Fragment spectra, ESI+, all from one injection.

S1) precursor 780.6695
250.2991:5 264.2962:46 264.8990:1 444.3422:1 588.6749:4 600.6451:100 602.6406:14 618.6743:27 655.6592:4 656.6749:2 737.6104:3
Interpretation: Tentatively the lipid HexCer 41:1;O2 (C47H91NO8, [M+H-H2O]+). A better scan would help confirm this. Estimated probability 0.67. Retention time: 1442 s.
Fragment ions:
- 600.6451: C42H82N+

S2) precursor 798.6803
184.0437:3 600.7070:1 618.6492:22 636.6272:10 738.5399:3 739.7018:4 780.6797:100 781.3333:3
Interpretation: Tentative composition C47H92NO8+. Retention time: 1442 s.

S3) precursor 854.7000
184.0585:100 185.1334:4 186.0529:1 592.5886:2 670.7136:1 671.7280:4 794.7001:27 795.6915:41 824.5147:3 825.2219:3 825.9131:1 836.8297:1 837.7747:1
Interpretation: Tentative composition C50H97NO7P+. A better scan would help confirm this. Retention time: 1445 s.

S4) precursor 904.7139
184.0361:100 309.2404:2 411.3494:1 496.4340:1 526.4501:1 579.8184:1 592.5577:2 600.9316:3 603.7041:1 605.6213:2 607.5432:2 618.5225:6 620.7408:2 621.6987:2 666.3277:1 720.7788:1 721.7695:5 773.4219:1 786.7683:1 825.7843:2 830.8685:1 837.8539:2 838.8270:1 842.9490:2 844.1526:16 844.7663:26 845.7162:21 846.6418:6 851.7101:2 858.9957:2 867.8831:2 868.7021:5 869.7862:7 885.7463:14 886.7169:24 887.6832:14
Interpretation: Likely the lipid PC O-46:6 (C54H98NO7P, [M+H]+). A better scan would help confirm this. Estimated probability 0.71. Retention time: 1446 s.
Fragment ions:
- 184.0361: C4H11NO5P+
- 618.5225: C35H73NO5P+
- 845.7162: C53H98O5P+

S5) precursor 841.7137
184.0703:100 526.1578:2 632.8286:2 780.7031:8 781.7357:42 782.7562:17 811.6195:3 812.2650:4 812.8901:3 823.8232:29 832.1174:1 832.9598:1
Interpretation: Tentative composition C49H98N2O6P+. A better scan would help confirm this. Retention time: 1452 s.

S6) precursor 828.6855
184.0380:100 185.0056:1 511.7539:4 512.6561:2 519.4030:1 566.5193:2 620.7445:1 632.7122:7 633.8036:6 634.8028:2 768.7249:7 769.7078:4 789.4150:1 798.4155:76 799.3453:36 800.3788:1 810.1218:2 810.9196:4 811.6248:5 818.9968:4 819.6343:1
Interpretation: Tentative composition C48H95NO7P+. A better scan would help confirm this. Retention time: 1453 s.

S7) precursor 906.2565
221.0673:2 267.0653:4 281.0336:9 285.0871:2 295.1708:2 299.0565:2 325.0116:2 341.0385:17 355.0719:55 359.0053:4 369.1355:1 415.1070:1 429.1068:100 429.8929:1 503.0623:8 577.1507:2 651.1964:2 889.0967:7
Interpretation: Reads as siloxane background ion. A better scan would help confirm this. Estimated probability 0.93. Retention time: 1456 s.

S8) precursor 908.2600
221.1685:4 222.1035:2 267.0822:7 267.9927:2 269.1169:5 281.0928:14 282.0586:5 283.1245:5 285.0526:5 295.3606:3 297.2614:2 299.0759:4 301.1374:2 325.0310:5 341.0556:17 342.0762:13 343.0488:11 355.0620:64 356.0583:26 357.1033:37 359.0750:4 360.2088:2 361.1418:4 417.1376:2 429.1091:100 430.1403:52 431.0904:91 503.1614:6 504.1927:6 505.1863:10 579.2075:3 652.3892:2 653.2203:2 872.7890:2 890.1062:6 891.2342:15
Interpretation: Reads as siloxane background ion. A better scan would help confirm this. Estimated probability 0.93. Retention time: 1457 s.

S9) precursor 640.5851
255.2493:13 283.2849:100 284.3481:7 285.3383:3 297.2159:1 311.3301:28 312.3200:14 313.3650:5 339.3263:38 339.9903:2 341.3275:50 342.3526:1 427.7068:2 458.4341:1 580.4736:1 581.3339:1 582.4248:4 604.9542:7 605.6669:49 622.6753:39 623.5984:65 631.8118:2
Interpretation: Tentative composition C39H78NO5+. A better scan would help confirm this. Retention time: 1461 s.

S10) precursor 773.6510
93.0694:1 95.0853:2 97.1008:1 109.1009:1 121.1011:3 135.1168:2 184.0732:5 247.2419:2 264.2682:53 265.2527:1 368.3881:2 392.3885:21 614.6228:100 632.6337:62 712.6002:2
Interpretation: Likely the lipid PE-Cer 42:1;O2 (C44H89N2O6P, [M+H]+). Estimated probability 0.73. Retention time: 1461 s.
Fragment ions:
- 184.0732: C5H15NO4P+
- 264.2682: C18H34N+
- 392.3885: C26H50NO+
- 614.6228: C42H80NO+
- 632.6337: C42H82NO2+

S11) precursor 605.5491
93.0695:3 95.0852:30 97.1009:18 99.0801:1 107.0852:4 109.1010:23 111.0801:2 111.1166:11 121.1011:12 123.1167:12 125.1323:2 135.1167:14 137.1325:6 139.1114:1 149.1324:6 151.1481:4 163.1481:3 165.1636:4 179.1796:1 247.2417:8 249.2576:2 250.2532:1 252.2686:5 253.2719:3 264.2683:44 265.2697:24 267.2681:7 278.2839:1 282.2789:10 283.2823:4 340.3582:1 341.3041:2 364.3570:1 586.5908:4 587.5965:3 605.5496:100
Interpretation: Composition C39H73O4+; not identified further. Class: Glycerolipids. Estimated probability 0.96. Retention time: 1462 s.
Fragment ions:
- 93.0695: C7H9+
- 95.0852: C7H11+
- 97.1009: C7H13+
- 107.0852: C8H11+
- 109.1010: C8H13+
- 111.1166: C8H15+
- 121.1011: C9H13+
- 123.1167: C9H15+
- 125.1323: C9H17+
- 135.1167: C10H15+
- 137.1325: C10H17+
- 149.1324: C11H17+
- 151.1481: C11H19+
- 163.1481: C12H19+
- 165.1636: C12H21+
- 247.2417: C18H31+
- 249.2576: C18H33+
- 267.2681: C18H35O+
- 341.3041: C21H41O3+
- 605.5496: C39H73O4+ (precursor)

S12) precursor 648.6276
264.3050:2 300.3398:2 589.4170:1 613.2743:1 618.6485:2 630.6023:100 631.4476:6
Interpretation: Tentative composition C42H82NO3+. A better scan would help confirm this. Some main peaks are unassigned, so the spectrum may be mixed. Retention time: 1470 s.

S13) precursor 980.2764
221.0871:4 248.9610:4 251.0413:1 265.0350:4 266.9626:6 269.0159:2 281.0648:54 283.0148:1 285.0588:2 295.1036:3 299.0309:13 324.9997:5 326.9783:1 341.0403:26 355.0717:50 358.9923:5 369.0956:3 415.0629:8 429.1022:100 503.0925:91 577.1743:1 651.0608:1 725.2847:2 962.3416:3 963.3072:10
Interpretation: Ion C45H51NNaO22+, likely [M+Na]+ of C45H51NO22; structure open. A better scan would help confirm this. Estimated probability 0.92. Retention time: 1480 s.
Fragment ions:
- 281.0648: C13H13O7+
- 358.9923: C5H11O18+
- 415.0629: C18H16NaO10+
- 429.1022: C18H21O12+

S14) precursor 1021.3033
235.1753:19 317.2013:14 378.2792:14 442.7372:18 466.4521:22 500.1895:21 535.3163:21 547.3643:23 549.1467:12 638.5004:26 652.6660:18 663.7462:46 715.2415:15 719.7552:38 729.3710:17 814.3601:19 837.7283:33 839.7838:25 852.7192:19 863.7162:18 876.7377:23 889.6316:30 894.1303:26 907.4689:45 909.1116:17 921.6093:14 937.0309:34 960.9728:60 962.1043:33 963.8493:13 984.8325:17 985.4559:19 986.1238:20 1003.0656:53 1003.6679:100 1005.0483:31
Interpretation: Tentative composition C47H54N2NaO22+. This ion alone may not settle the call. Some main peaks are unassigned, so the spectrum may be mixed. Retention time: 1480 s.

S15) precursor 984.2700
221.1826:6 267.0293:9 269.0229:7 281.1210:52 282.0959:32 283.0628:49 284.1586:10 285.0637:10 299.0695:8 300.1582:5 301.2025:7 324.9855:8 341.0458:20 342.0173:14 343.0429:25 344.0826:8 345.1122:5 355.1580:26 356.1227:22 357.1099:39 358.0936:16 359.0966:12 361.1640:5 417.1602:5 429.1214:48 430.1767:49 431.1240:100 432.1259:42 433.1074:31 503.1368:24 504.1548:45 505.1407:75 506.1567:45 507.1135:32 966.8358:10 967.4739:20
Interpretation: Reads as siloxane background ion. A better scan would help confirm this. Estimated probability 0.90. Retention time: 1481 s.

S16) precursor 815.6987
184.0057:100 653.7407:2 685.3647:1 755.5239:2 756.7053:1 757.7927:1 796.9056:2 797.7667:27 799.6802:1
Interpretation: Tentative composition C47H96N2O6P+. Retention time: 1488 s.

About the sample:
Organism or sample type: Homo sapiens
Mass spectrometer: LTQ Velos ETD
Clinical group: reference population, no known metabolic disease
Method: LC-MS/MS lipidomics positive mode
Material: blood plasma
Project: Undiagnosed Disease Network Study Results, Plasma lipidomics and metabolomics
